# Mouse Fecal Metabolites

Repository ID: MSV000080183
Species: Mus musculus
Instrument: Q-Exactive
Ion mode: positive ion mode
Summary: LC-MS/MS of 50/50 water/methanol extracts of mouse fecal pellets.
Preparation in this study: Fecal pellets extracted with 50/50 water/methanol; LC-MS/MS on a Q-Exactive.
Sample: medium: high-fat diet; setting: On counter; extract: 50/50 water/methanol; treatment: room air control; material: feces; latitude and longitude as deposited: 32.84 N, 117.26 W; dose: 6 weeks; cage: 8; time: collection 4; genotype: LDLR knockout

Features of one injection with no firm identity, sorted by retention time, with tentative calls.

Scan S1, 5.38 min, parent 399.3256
399.326 100.0 = C27H43O2+ precursor
95.085 61.9 = C7H11+
161.132 53.7 = C12H17+
135.117 48.2 = C10H15+
81.070 44.9 = C6H9+
109.101 41.8 = C8H13+
215.179 41.0 = C16H23+
147.117 40.3 = C11H15+
121.101 37.5 = C9H13+
175.148 36.1 = C13H19+
107.086 35.0 = C8H11+
149.133 30.1 = C11H17+
133.101 29.8 = C10H13+
189.164 27.2 = C14H21+
Annotation: Ion C27H43O2+, likely [M+H-2H2O]+ of C27H46O4; structure open. Class: Steroids and steroid derivatives.
Candidates, with the chance of each: 21% 3beta,7beta-Dihydroxy-5beta-cholestan-26-oic acid, CC(CCCC(C)C1CCC2C3C(O)CC4CC(O)CCC4(C)C3CCC12C)C(=O)O as [M+H-2H2O]+; 20% 3-hydroxy-5-cholestenoic acid, CC(CCCC(C)C1CCC2C3CC=C4CC(O)CCC4(C)C3CCC12C)C(=O)O as [M+H-H2O]+; 59% not listed

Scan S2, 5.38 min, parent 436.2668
197.081 100.0 = C10H13O4+
95.085 18.2 = C7H11+
126.022 16.1
81.070 14.8 = C6H9+
109.101 13.5 = C8H13+
71.086 12.4 = C5H11+
123.117 12.1 = C9H15+
198.084 11.4
89.060 10.5
93.070 10.1 = C7H9+
107.086 9.0 = C8H11+
133.101 8.8 = C10H13+
237.112 8.5 = C13H17O4+
119.085 7.6 = C9H11+
Annotation: Ion C24H38NO6+, likely [M+NH4]+ of C24H34O6; structure open.

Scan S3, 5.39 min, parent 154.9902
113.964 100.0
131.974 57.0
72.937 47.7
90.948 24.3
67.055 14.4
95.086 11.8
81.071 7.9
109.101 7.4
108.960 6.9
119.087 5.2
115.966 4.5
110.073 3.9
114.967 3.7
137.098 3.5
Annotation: Reads as inorganic or metal-containing ion.

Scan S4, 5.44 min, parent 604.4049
103.039 100.0 = C4H7O3+
87.044 54.3 = C4H7O2+
71.086 24.2 = C5H11+
89.060 20.4 = C4H9O2+
131.070 19.5 = C6H11O3+
291.231 17.7 = C19H31O2+
85.101 16.5 = C6H13+
121.065 14.2 = C8H9O+
133.086 13.3 = C6H13O3+
175.097 12.9 = C8H15O4+
247.205 11.9 = C17H27O+
165.091 11.4 = C10H13O2+
57.070 11.1 = C4H9+
147.065 10.8 = C6H11O4+
Annotation: [M+NH4]+ of C31H54O10; a weak lead is CCCCCCCCCc1ccc(OCCOCCOCCOCCOCCOCCOCCOCC(=O)O)cc1 or something close to it. Class: Phenol ethers.
Candidates for C31H54O10 [M+NH4]+, with the chance of each: 39% CCCCCCCCCc1ccc(OCCOCCOCCOCCOCCOCCOCCOCC(=O)O)cc1; 5% CCC(C)CCC(CC)c1ccc(OCCOCCOCCOCCOCCOCCOCCOCC(=O)O)cc1; 3% CCCCCCC(C)(C)c1ccc(OCCOCCOCCOCCOCCOCCOCCOCC(=O)O)cc1 (in silico); 53% not listed

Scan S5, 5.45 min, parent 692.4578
357.279 100.0 = C24H37O2+
103.039 51.6 = C4H7O3+
283.262 26.2 = C18H35O2+
87.044 23.3 = C4H7O2+
265.252 22.3 = C18H33O+
71.086 19.8 = C5H11+
135.117 15.2 = C10H15+
339.268 14.5 = C24H35O+
247.242 13.9 = C18H31+
57.070 13.2 = C4H9+
95.086 12.7 = C7H11+
81.070 12.2 = C6H9+
149.132 12.1 = C11H17+
85.101 12.0 = C6H13+
Annotation: [M+NH4]+ of C35H62O12; a weak lead is CCCCCCCCCc1ccc(OCCOCCOCCOCCOCCOCCOCCOCCOCCOCC(=O)O)cc1 or something close to it. This scan alone may not settle the call.
Candidates for C35H62O12 [M+NH4]+, with the chance of each: 38% CCCCCCCCCc1ccc(OCCOCCOCCOCCOCCOCCOCCOCCOCCOCC(=O)O)cc1; 5% CCC(C)CCC(CC)c1ccc(OCCOCCOCCOCCOCCOCCOCCOCCOCCOCC(=O)O)cc1; 57% not listed

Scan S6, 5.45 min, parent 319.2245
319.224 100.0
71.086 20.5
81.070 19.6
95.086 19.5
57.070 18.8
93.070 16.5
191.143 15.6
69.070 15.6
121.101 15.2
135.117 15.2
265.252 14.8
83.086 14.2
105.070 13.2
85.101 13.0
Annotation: By mass alone: 135.117 C10H15+, 121.101 C9H13+, 105.070 C8H9+, 95.086 C7H11+, 93.070 C7H9+, 85.101 C6H13+, 83.086 C6H11+, 81.070 C6H9+, 71.086 C5H11+, 69.070 C5H9+, 57.070 C4H9+. Formula candidates: C20H31O3+ (score 0.28, explains 95%). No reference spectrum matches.

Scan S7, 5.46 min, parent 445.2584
149.096 100.0 = C10H13O+
197.081 60.9 = C10H13O4+
165.091 13.7 = C10H13O2+
81.070 11.5 = C6H9+
136.076 10.2
182.081 8.5
95.086 7.7 = C7H11+
198.084 7.2
165.055 6.9 = C9H9O3+
135.117 5.9 = C10H15+
107.086 5.0 = C8H11+
237.112 4.6 = C13H17O4+
109.101 4.6 = C8H13+
93.070 4.3 = C7H9+
Annotation: Tentative composition C26H37O6+.

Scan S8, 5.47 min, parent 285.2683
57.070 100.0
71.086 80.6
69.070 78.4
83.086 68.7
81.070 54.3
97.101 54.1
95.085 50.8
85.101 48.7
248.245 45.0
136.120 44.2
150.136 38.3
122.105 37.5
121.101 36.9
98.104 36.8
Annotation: By mass alone: 85.101 C6H13+, 83.086 C6H11+, 81.070 C6H9+, 71.086 C5H11+, 69.070 C5H9+, 57.070 C4H9+. No confident formula. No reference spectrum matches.
